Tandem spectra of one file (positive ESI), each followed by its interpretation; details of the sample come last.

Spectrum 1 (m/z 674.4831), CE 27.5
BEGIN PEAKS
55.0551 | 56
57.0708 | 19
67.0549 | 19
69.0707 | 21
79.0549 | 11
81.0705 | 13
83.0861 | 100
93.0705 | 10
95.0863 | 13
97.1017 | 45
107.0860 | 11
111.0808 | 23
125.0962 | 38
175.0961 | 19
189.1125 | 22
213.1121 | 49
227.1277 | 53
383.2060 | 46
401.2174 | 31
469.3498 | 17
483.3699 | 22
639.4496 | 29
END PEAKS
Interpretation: Ion formula probably C36H68NO10+.
Assigned peaks: 55.0551 = C4H7+; 57.0708 = C4H9+; 67.0549 = C5H7+; 69.0707 = C5H9+; 79.0549 = C6H7+; 81.0705 = C6H9+; 83.0861 = C6H11+; 93.0705 = C7H9+; 95.0863 = C7H11+; 97.1017 = C7H13+; 107.0860 = C8H11+; 111.0808 = C7H11O+; 125.0962 = C8H13O+; 175.0961 = C8H15O4+; 189.1125 = C9H17O4+; 213.1121 = C11H17O4+; 227.1277 = C12H19O4+; 401.2174 = C20H33O8+; 483.3699 = C28H51O6+; 639.4496 = C36H63O9+ (loss of H2O + NH3)

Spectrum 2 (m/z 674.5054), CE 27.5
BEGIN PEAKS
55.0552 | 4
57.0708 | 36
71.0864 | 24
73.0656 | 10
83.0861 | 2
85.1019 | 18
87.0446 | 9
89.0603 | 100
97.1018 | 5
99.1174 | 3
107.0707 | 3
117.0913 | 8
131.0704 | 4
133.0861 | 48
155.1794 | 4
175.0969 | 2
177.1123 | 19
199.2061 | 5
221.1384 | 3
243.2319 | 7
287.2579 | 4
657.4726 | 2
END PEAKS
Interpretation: [M+NH4]+ of C33H68O12; a weak lead is CCCCCCCCCCCOCCOCCOCCOCCOCCOCCOCCOCCOCCOCCOCCO or something close to it.
Candidates for C33H68O12 [M+NH4]+, with the chance of each: CCCCCCCCCCCOCCOCCOCCOCCOCCOCCOCCOCCOCCOCCOCCO, p=0.65; not listed, p=0.35
Assigned peaks: 57.0708 = C4H9+; 71.0864 = C5H11+; 73.0656 = C4H9O+; 85.1019 = C6H13+; 87.0446 = C4H7O2+; 89.0603 = C4H9O2+; 97.1018 = C7H13+; 117.0913 = C6H13O2+; 133.0861 = C6H13O3+; 177.1123 = C8H17O4+; 199.2061 = C13H27O+; 243.2319 = C15H31O2+

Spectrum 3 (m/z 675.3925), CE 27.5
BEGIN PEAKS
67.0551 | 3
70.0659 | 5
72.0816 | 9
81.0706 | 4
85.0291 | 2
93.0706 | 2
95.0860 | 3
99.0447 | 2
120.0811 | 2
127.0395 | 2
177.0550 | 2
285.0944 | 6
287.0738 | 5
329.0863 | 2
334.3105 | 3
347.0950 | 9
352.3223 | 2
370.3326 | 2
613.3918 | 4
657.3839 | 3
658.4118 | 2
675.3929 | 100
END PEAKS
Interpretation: Neutral losses: H2O to 657.3839. Fragments with one fitting formula: 127.0395 C6H7O3+, 120.0811 C8H10N+, 99.0447 C5H7O2+, 95.0860 C7H11+, 93.0706 C7H9+. Often a marker: 120.0811 (phenylalanine immonium); isomers are possible.

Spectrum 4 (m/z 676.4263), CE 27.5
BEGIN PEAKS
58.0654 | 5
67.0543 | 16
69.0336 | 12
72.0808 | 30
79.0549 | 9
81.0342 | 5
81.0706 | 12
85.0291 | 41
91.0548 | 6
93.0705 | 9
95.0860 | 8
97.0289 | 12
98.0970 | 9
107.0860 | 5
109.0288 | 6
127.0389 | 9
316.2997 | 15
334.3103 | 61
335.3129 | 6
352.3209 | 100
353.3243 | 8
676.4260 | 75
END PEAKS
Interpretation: Ion formula probably C34H62NO12+.
Assigned peaks: 58.0654 = C3H8N+; 67.0543 = C5H7+; 69.0336 = C4H5O+; 72.0808 = C4H10N+; 79.0549 = C6H7+; 81.0342 = C5H5O+; 81.0706 = C6H9+; 85.0291 = C4H5O2+; 91.0548 = C7H7+; 93.0705 = C7H9+; 95.0860 = C7H11+; 97.0289 = C5H5O2+; 98.0970 = C6H12N+; 107.0860 = C8H11+; 109.0288 = C6H5O2+; 127.0389 = C6H7O3+; 316.2997 = C22H38N+; 334.3103 = C22H40NO+; 352.3209 = C22H42NO2+; 676.4260 = C34H62NO12+ (precursor)

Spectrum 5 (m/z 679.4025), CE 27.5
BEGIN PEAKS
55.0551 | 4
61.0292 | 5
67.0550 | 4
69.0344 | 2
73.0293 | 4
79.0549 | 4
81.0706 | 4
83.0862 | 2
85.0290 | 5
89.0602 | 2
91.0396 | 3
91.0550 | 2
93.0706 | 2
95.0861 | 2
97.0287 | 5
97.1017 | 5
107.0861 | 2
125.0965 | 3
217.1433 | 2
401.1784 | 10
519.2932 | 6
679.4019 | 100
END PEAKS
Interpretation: Fragments with one fitting formula: 125.0965 C8H13O+, 107.0861 C8H11+, 97.1017 C7H13+, 97.0287 C5H5O2+, 95.0861 C7H11+, 93.0706 C7H9+, 91.0396 C3H7O3+, 89.0602 C4H9O2+, 85.0290 C4H5O2+, 83.0862 C6H11+, 79.0549 C6H7+. Often a marker: 89.0602 (polyethylene glycol unit); isomers are possible. Formula candidates: C35H60NaO11+ (score 0.22, explains 65%).

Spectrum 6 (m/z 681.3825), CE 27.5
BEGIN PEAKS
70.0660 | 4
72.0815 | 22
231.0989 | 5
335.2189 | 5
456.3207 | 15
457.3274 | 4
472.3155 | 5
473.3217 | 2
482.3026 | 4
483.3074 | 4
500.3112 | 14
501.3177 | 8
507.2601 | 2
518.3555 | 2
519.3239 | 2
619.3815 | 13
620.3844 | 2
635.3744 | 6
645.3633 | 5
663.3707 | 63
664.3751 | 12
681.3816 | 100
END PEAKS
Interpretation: Ion formula probably C34H58NaO12+.

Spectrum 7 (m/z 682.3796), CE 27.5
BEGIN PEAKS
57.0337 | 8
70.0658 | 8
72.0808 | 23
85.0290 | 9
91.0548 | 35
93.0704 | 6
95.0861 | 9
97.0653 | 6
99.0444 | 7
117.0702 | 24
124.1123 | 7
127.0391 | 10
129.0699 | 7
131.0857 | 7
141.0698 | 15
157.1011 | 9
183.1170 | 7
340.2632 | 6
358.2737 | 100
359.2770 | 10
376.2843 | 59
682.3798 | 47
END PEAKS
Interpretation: Neutral losses: C12H20O10 to 358.2737. Fragments with one fitting formula: 157.1011 C12H13+, 141.0698 C11H9+, 131.0857 C10H11+, 129.0699 C10H9+, 127.0391 C6H7O3+, 124.1123 C8H14N+, 117.0702 C9H9+, 99.0444 C5H7O2+, 97.0653 C6H9O+, 95.0861 C7H11+, 93.0704 C7H9+, 91.0548 C7H7+, 85.0290 C4H5O2+, 72.0808 C4H10N+, 57.0337 C3H5O+. Often a marker: 91.0548 (benzyl or tropylium); isomers are possible.

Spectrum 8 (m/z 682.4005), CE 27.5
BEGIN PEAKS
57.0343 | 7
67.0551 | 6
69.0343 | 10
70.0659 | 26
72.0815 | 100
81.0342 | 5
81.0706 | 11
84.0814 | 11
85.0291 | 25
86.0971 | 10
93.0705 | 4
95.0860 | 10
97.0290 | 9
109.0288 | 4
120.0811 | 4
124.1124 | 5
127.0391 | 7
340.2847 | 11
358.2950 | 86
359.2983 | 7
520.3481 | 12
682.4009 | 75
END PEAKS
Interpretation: Neutral losses: C6H10O5 to 520.3481, C12H20O10 to 358.2950. Fragments with one fitting formula: 127.0391 C6H7O3+, 124.1124 C8H14N+, 97.0290 C5H5O2+, 95.0860 C7H11+, 86.0971 C5H12N+, 85.0291 C4H5O2+, 84.0814 C5H10N+.

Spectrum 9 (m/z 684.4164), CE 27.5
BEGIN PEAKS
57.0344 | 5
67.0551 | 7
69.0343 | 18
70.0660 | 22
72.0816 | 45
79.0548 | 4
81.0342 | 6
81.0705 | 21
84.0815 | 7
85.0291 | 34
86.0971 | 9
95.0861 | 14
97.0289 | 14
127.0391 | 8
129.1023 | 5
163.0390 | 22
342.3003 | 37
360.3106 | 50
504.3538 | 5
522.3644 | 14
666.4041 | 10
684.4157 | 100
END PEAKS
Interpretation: Neutral losses: C6H10O5 to 522.3644, C6H12O6 to 504.3538, C12H20O10 to 360.3106. Fragments with one fitting formula: 129.1023 C6H13N2O+, 127.0391 C6H7O3+, 97.0289 C5H5O2+, 95.0861 C7H11+, 86.0971 C5H12N+, 85.0291 C4H5O2+, 84.0815 C5H10N+, 81.0705 C6H9+, 81.0342 C5H5O+, 79.0548 C6H7+. Often a marker: 86.0971 (leucine or isoleucine immonium); isomers are possible.

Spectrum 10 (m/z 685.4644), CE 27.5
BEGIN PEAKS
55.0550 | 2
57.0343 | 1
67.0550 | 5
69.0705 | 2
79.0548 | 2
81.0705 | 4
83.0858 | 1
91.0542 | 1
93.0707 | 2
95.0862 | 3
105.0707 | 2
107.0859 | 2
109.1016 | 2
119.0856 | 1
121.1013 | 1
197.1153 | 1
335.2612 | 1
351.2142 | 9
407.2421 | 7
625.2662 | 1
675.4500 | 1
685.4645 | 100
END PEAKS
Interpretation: Ion formula probably C39H66NaO8+.
Assigned peaks: 55.0550 = C4H7+; 57.0343 = C3H5O+; 67.0550 = C5H7+; 69.0705 = C5H9+; 79.0548 = C6H7+; 81.0705 = C6H9+; 83.0858 = C6H11+; 91.0542 = C7H7+; 93.0707 = C7H9+; 95.0862 = C7H11+; 105.0707 = C8H9+; 107.0859 = C8H11+; 109.1016 = C8H13+; 119.0856 = C9H11+; 121.1013 = C9H13+; 197.1153 = C9H18NaO3+; 351.2142 = C18H32NaO5+; 407.2421 = C21H36NaO6+; 685.4645 = C39H66NaO8+ (precursor)

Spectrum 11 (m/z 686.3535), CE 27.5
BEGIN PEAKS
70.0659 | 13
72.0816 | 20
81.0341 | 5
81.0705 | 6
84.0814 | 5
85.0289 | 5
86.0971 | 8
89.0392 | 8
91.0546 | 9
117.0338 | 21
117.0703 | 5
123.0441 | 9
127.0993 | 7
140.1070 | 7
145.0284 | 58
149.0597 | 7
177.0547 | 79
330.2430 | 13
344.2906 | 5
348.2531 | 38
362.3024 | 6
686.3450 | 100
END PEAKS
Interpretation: Formula candidates: C37H52NO11+ (score 0.53, explains 86%). Under C37H52NO11+: peaks explained: 348.2531 C21H34NO3+, 330.2430 C21H32NO2+, 177.0547 C10H9O3+, 149.0597 C9H9O2+, 145.0284 C9H5O2+, 140.1070 C8H14NO+, 123.0441 C7H7O2+, 117.0703 C9H9+, 117.0338 C8H5O+, 91.0546 C7H7+, 89.0392 C7H5+, 86.0971 C5H12N+, 85.0289 C4H5O2+, 84.0814 C5H10N+, 81.0705 C6H9+, 81.0341 C5H5O+, 72.0816 C4H10N+, 70.0659 C4H8N+.

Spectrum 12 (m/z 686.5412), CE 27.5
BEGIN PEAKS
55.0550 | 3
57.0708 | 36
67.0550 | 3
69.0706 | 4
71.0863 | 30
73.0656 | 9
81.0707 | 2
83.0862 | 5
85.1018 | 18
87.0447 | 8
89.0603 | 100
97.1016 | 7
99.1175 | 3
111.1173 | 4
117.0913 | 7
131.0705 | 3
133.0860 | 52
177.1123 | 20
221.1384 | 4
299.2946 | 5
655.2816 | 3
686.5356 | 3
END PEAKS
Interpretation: [M+NH4]+ of C35H72O11; a weak lead is CCCCCCCCCCCCCCCOCCOCCOCCOCCOCCOCCOCCOCCOCCOCCO or something close to it.
Candidates for C35H72O11 [M+NH4]+, with the chance of each: CCCCCCCCCCCCCCCOCCOCCOCCOCCOCCOCCOCCOCCOCCOCCO, p=0.40; not listed, p=0.60
Assigned peaks: 57.0708 = C4H9+; 71.0863 = C5H11+; 73.0656 = C4H9O+; 83.0862 = C6H11+; 85.1018 = C6H13+; 87.0447 = C4H7O2+; 89.0603 = C4H9O2+; 97.1016 = C7H13+; 111.1173 = C8H15+; 117.0913 = C6H13O2+; 133.0860 = C6H13O3+; 177.1123 = C8H17O4+; 299.2946 = C19H39O2+; 686.5356 = C35H76NO11+ (precursor)

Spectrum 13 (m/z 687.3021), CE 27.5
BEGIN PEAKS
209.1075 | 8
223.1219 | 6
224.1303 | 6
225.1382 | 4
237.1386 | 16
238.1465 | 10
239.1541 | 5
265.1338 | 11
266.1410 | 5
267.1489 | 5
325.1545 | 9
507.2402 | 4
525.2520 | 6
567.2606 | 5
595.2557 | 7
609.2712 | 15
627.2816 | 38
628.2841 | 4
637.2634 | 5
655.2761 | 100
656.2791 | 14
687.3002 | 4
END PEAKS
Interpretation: Ion C37H43N4O9+, likely [M+H]+ of C37H42N4O9; structure open.
Assigned peaks: 209.1075 = C14H13N2+; 225.1382 = C15H17N2+; 237.1386 = C16H17N2+; 239.1541 = C16H19N2+; 265.1338 = C17H17N2O+; 267.1489 = C17H19N2O+; 325.1545 = C19H21N2O3+; 507.2402 = C31H31N4O3+; 595.2557 = C34H35N4O6+ (loss of C3H8O3); 609.2712 = C35H37N4O6+ (loss of C2H6O3); 627.2816 = C35H39N4O7+ (loss of C2H4O2); 655.2761 = C36H39N4O8+ (loss of CH4O); 687.3002 = C37H43N4O9+ (precursor)

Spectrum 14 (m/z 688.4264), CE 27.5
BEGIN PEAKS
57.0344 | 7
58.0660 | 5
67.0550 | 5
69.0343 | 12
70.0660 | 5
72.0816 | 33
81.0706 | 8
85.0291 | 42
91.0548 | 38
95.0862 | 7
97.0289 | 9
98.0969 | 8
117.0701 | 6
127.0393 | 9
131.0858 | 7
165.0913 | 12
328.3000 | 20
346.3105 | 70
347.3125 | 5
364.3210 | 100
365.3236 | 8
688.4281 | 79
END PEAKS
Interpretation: Ion formula probably C35H62NO12+.
Assigned peaks: 57.0344 = C3H5O+; 58.0660 = C3H8N+; 67.0550 = C5H7+; 69.0343 = C4H5O+; 70.0660 = C4H8N+; 72.0816 = C4H10N+; 81.0706 = C6H9+; 85.0291 = C4H5O2+; 91.0548 = C7H7+; 95.0862 = C7H11+; 97.0289 = C5H5O2+; 98.0969 = C6H12N+; 117.0701 = C9H9+; 127.0393 = C6H7O3+; 131.0858 = C10H11+; 165.0913 = C10H13O2+; 328.3000 = C23H38N+; 346.3105 = C23H40NO+; 364.3210 = C23H42NO2+; 688.4281 = C35H62NO12+ (precursor)

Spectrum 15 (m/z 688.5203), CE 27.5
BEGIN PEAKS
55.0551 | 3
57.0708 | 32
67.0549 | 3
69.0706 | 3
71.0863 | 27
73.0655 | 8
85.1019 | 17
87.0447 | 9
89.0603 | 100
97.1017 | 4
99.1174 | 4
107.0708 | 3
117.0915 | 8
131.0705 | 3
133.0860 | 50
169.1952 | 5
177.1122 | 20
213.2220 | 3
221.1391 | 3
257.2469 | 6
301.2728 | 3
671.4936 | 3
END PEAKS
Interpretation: [M+NH4]+ of C34H70O12; a weak lead is CCCCCCCCCCCCOCCOCCOCCOCCOCCOCCOCCOCCOCCOCCOCCO or something close to it. Class: Organooxygen compounds.
Candidates for C34H70O12 [M+NH4]+, with the chance of each: CCCCCCCCCCCCOCCOCCOCCOCCOCCOCCOCCOCCOCCOCCOCCO, p=0.56; not listed, p=0.44
Assigned peaks: 57.0708 = C4H9+; 71.0863 = C5H11+; 73.0655 = C4H9O+; 85.1019 = C6H13+; 87.0447 = C4H7O2+; 89.0603 = C4H9O2+; 99.1174 = C7H15+; 117.0915 = C6H13O2+; 133.0860 = C6H13O3+; 169.1952 = C12H25+; 177.1122 = C8H17O4+

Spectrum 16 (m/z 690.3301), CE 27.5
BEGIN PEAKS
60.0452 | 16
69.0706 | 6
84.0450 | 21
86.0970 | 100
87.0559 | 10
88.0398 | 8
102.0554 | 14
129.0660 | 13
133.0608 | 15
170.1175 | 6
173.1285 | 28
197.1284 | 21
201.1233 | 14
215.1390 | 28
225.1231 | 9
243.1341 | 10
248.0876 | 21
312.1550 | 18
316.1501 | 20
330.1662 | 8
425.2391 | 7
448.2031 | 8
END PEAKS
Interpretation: Ion formula probably C28H48N7O13+. This spectrum alone may not be enough to confirm it.
Assigned peaks: 60.0452 = C2H6NO+; 69.0706 = C5H9+; 84.0450 = C4H6NO+; 86.0970 = C5H12N+; 87.0559 = C3H7N2O+; 88.0398 = C3H6NO2+; 102.0554 = C4H8NO2+; 129.0660 = C5H9N2O2+; 133.0608 = C4H9N2O3+; 170.1175 = C9H16NO2+; 173.1285 = C8H17N2O2+; 197.1284 = C10H17N2O2+; 201.1233 = C9H17N2O3+; 215.1390 = C10H19N2O3+; 225.1231 = C11H17N2O3+; 243.1341 = C11H19N2O4+; 248.0876 = C8H14N3O6+; 312.1550 = C12H20N6O4+•; 316.1501 = C13H22N3O6+; 330.1662 = C14H24N3O6+; 448.2031 = C16H34NO13+

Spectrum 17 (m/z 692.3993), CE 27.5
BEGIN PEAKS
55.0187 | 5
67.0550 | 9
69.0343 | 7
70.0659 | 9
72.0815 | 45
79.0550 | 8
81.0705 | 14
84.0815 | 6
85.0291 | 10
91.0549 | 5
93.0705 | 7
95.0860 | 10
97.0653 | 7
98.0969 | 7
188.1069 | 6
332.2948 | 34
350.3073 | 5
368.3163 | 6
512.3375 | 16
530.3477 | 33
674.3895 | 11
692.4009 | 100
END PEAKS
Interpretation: Neutral losses: H2O to 674.3895, C6H10O5 to 530.3477, C6H12O6 to 512.3375. Fragments with one fitting formula: 98.0969 C6H12N+, 97.0653 C6H9O+, 95.0860 C7H11+, 93.0705 C7H9+, 91.0549 C7H7+, 85.0291 C4H5O2+, 84.0815 C5H10N+, 81.0705 C6H9+.

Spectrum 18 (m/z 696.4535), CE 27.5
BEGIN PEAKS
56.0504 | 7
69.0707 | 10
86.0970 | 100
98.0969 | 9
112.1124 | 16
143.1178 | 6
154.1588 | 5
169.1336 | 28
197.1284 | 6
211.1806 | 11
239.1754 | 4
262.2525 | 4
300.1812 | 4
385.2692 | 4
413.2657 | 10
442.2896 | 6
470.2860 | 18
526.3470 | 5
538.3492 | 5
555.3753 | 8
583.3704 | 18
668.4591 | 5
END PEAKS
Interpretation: Fragments with one fitting formula: 169.1336 C9H17N2O+, 143.1178 C7H15N2O+, 112.1124 C7H14N+, 98.0969 C6H12N+, 86.0970 C5H12N+. Often a marker: 86.0970 (leucine or isoleucine immonium); isomers are possible. Formula candidates: C35H62N5O9+ (score 0.12, explains 88%).

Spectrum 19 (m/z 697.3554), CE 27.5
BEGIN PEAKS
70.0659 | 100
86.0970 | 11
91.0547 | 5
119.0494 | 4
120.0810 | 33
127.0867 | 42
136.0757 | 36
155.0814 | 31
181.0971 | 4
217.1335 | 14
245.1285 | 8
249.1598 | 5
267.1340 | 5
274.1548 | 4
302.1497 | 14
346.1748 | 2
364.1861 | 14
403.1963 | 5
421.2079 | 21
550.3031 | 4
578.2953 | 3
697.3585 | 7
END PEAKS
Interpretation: Ion C35H49N6O9+, likely [M+H]+ of C35H48N6O9; structure open.
Candidates for C35H48N6O9 [M+H]+, with the chance of each: CC(C)CC(NC(=O)C(Cc1ccccc1)NC(=O)CNC(=O)C1CCCN1C(=O)C(N)Cc1ccc(O)cc1)C(=O)NC(C(=O)O)C(C)O, p=0.19; CC(C)CC(N)C(=O)NC(C(=O)N1CCCC1C(=O)NCC(=O)NC(Cc1ccccc1)C(=O)NC(Cc1ccc(O)cc1)C(=O)O)C(C)O (in silico), p=0.03; not listed, p=0.78
Assigned peaks: 70.0659 = C4H8N+; 86.0970 = C5H12N+; 91.0547 = C7H7+; 119.0494 = C8H7O+; 120.0810 = C8H10N+; 127.0867 = C6H11N2O+; 136.0757 = C8H10NO+; 155.0814 = C7H11N2O2+; 217.1335 = C13H17N2O+; 245.1285 = C14H17N2O2+; 249.1598 = C14H21N2O2+; 267.1340 = C13H19N2O4+; 302.1497 = C16H20N3O3+; 364.1861 = C16H24N6O4+•; 403.1963 = C19H31O9+; 421.2079 = C20H29N4O6+; 697.3585 = C35H49N6O9+ (precursor)

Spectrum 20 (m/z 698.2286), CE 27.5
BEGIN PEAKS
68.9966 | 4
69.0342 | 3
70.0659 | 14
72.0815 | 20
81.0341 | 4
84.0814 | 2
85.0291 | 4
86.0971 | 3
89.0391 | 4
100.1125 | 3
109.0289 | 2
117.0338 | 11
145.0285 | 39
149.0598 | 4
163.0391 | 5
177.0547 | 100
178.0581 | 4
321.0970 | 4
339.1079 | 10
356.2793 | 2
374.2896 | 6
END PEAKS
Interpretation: Ion formula probably C31H40NO17+.
Assigned peaks: 85.0291 = C4H5O2+; 117.0338 = C8H5O+; 145.0285 = C9H5O2+; 149.0598 = C9H9O2+; 163.0391 = C9H7O3+; 177.0547 = C10H9O3+; 339.1079 = C16H19O8+

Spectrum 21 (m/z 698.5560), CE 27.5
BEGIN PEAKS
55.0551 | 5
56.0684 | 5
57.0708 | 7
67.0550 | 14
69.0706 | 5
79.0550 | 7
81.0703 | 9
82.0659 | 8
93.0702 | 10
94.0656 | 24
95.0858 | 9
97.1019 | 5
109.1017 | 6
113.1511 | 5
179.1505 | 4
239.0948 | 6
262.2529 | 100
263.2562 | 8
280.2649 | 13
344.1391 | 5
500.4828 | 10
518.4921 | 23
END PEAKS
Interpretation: Ion C40H76NO8+, likely [M+H]+ of C40H75NO8; structure open.
Assigned peaks: 55.0551 = C4H7+; 57.0708 = C4H9+; 67.0550 = C5H7+; 69.0706 = C5H9+; 79.0550 = C6H7+; 81.0703 = C6H9+; 82.0659 = C5H8N+; 93.0702 = C7H9+; 94.0656 = C6H8N+; 95.0858 = C7H11+; 97.1019 = C7H13+; 109.1017 = C8H13+; 262.2529 = C18H32N+; 280.2649 = C18H34NO+; 500.4828 = C34H62NO+

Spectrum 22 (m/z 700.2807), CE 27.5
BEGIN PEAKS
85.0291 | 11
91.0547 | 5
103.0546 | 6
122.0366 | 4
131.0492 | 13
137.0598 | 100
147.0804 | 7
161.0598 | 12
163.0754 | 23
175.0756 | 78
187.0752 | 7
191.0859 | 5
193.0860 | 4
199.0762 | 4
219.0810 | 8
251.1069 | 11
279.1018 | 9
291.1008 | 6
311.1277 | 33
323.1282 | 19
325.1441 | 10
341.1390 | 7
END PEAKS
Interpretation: [M+NH4]+ of C32H42O16; a weak lead is COc1cc(C2Oc3c(OC)cc(C=CCOC4OC(CO)C(O)C(O)C4O)cc3C2CO)ccc1OC1OC(CO)C(O)C(O)C1O or something close to it.
Assigned peaks: 85.0291 = C4H5O2+; 91.0547 = C7H7+; 103.0546 = C8H7+; 131.0492 = C9H7O+; 137.0598 = C8H9O2+; 147.0804 = C10H11O+; 161.0598 = C10H9O2+; 163.0754 = C10H11O2+; 175.0756 = C11H11O2+; 187.0752 = C12H11O2+; 191.0859 = C15H11+; 193.0860 = C11H13O3+; 199.0762 = C13H11O2+; 219.0810 = C16H11O+; 251.1069 = C17H15O2+; 279.1018 = C18H15O3+; 311.1277 = C19H19O4+; 323.1282 = C20H19O4+; 325.1441 = C20H21O4+; 341.1390 = C20H21O5+
